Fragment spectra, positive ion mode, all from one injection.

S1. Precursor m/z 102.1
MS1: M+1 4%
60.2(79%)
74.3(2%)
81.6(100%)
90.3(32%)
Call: The ion is C5H12NO+. This scan alone may not settle the call. Retention time: 29.9 min. Energy setting: 35.

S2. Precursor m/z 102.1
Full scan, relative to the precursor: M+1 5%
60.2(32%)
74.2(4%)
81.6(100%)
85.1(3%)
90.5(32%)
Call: Best ion formula, uncertain: C5H12NO+. This scan alone may not settle the call. Retention time: 30.2 min. Energy setting: 35.

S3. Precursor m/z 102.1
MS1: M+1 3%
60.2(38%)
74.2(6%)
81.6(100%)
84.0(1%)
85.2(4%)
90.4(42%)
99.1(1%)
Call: Best ion formula, uncertain: C5H12NO+. This scan alone may not settle the call. Retention time: 29.2 min. Energy setting: 35.

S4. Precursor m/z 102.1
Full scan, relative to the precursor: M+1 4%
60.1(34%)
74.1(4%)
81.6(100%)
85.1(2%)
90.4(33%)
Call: Best ion formula, uncertain: C5H12NO+. This scan alone may not settle the call. Retention time: 30.2 min. Energy setting: 35.

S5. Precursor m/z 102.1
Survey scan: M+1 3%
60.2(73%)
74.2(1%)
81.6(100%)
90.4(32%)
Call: Best ion formula, uncertain: C5H12NO+. This scan alone may not settle the call. Retention time: 29.9 min. Energy setting: 35.

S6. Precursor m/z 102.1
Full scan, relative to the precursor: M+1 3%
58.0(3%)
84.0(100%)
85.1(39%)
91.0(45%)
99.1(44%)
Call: Best ion formula, uncertain: C5H12NO+. This scan alone may not settle the call. Retention time: 29.8 min. Energy setting: 35.

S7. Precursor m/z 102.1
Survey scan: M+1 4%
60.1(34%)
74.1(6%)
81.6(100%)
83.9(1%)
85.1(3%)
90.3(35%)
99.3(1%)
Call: Best ion formula, uncertain: C5H12NO+. Retention time: 30.3 min. Energy setting: 35.

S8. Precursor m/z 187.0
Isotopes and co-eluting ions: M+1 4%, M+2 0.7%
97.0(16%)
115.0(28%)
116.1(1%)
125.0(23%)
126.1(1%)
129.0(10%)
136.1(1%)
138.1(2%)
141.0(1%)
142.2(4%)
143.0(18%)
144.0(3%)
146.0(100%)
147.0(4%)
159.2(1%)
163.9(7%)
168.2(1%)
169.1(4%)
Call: Likely inorganic or metal-containing ion. This scan alone may not settle the call. (p = 0.78). Retention time: 29.9 min. Energy setting: 35.

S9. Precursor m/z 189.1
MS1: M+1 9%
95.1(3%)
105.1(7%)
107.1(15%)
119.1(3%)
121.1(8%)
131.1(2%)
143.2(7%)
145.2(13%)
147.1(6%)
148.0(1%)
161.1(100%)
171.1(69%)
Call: Best ion formula, uncertain: C12H13O2+. This scan alone may not settle the call. Retention time: 30.1 min. Energy setting: 35.

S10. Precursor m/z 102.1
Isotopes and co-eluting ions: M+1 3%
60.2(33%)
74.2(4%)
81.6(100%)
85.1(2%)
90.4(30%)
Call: Best ion formula, uncertain: C5H12NO+. This scan alone may not settle the call. Retention time: 29.5 min. Energy setting: 35.

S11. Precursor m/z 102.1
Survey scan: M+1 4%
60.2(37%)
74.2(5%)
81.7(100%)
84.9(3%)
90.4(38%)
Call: The ion is C5H12NO+. This scan alone may not settle the call. Retention time: 30.0 min. Energy setting: 35.

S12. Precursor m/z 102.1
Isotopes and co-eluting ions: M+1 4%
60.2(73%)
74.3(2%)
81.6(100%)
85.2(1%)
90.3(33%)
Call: Best ion formula, uncertain: C5H12NO+. This scan alone may not settle the call. Retention time: 29.8 min. Energy setting: 35.

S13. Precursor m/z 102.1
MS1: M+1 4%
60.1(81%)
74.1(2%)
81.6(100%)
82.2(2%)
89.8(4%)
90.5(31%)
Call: Best ion formula, uncertain: C5H12NO+. This scan alone may not settle the call. Retention time: 29.4 min. Energy setting: 35.

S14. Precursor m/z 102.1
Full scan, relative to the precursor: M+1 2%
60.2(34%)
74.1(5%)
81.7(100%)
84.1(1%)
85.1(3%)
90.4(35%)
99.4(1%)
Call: Best ion formula, uncertain: C5H12NO+. This scan alone may not settle the call. Retention time: 30.2 min. Energy setting: 35.

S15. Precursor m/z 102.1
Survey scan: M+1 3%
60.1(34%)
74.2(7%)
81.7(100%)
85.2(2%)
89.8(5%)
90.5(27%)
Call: Best ion formula, uncertain: C5H12NO+. This scan alone may not settle the call. Retention time: 29.7 min. Energy setting: 35.

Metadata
Listed for the study as a whole: Physcomitrium patens, blank sample
Instrument: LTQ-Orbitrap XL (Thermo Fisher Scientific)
This injection: treatment: control; strain: Gransden; tissue: gametophore; organism: Physcomitrium patens
Data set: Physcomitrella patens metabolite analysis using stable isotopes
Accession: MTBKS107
